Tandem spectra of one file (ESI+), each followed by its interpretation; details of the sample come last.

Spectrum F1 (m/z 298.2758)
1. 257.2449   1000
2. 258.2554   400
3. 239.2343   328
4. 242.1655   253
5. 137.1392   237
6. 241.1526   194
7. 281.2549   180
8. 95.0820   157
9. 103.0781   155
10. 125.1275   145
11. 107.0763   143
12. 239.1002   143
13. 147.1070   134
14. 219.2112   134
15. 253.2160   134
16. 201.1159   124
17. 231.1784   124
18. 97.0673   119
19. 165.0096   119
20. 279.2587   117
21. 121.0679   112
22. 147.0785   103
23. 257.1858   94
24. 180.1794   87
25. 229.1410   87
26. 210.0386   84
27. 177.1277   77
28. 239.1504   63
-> Ion formula probably C18H36NO2+. Observed at 440 s.

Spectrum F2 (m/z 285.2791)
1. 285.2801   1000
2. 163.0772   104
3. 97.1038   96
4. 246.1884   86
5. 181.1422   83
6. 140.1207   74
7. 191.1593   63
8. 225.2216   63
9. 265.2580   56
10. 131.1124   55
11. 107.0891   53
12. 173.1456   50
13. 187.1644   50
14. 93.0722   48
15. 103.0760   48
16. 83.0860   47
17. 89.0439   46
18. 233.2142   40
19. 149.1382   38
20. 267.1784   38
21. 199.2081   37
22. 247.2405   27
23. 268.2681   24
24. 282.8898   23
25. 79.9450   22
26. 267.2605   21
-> Low-mass fragments fit 83.0860 C6H11+. Observed at 438 s.

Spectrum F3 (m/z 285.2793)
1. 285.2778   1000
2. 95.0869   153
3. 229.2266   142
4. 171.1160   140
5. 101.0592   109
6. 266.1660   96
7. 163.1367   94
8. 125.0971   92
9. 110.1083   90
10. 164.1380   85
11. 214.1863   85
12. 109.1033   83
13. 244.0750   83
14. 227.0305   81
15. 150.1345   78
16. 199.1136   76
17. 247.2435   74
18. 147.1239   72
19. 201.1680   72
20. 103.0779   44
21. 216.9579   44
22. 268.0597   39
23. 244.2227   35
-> No confident match or formula. Observed at 444 s.

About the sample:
MS platform: maXis
Study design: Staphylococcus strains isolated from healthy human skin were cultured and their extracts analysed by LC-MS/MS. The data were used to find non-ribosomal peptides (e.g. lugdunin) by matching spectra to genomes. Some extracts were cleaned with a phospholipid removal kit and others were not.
This injection: run type: blank
Title: Staphylococcus healthy skin isolates
